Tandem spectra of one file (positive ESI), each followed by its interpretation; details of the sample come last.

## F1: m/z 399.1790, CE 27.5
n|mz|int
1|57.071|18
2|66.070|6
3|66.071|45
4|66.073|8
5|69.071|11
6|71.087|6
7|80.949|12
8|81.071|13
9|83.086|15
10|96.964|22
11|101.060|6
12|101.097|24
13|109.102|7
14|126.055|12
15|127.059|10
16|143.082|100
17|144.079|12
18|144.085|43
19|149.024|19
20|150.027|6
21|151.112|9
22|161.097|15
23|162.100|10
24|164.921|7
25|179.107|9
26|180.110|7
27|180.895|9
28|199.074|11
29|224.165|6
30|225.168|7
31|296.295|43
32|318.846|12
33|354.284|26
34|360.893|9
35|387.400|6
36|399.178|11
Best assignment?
The ion is C18H32KO7+. Another ion of the same compound would help confirm this. Much of the strong signal is not assigned to this ion. The spectrum may be mixed. Elutes at 162 s.

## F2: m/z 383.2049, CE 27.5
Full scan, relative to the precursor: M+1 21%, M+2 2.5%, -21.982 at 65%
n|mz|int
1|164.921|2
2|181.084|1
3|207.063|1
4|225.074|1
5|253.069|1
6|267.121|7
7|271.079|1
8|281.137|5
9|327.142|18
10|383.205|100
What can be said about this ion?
Neutral losses: C4H8 to 327.142. Peaks explained: 327.142 C14H24NaO7+, 281.137 C13H22NaO5+, 267.121 C12H20NaO5+. Likely Tributyl citrate, CCCCOC(=O)CC(O)(CC(=O)OCCCC)C(=O)OCCCC (C18H32O7, [M+Na]+). Elutes at 164 s.
Possible structures for C18H32O7 [M+Na]+ (probability): Tributyl citrate, CCCCOC(=O)CC(O)(CC(=O)OCCCC)C(=O)OCCCC, p=88%; tris(2-methylpropyl) 2-hydroxypropane-1,2,3-tricarboxylate, CC(C)COC(=O)CC(O)(CC(=O)OCC(C)C)C(=O)OCC(C)C, p=6%; not listed, p=6%

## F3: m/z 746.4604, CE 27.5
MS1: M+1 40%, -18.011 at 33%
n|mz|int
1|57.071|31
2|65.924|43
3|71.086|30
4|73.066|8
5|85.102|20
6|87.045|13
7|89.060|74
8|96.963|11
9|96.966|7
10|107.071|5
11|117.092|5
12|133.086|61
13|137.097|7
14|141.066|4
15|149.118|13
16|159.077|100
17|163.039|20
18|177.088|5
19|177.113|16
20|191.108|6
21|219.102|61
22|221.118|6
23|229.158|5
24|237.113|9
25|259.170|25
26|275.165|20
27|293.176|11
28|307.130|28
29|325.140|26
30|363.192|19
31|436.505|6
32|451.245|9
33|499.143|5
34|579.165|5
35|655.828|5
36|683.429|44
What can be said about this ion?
Low-mass fragments fit 159.077 C6H11N2O3+, 133.086 C6H13O3+, 89.060 C4H9O2+, 85.102 C6H13+, 71.086 C5H11+. Ranked ion formulas (unconfirmed): C40H64N3O10+, score 0.20. Elutes at 163 s.

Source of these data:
Sample origin: Homo sapiens
MS platform: Thermo Q Exactive Orbitrap
Material: adipose tissue
Clinical group: healthy
Extract: acetonitrile phase (polar lipids)
Sample: extraction phase: ACN; sample source: Abdominal WAT; chromatography: Reversed phase; Thermo Accucore C18 (150 x 2.1mm,2.6um)
Title: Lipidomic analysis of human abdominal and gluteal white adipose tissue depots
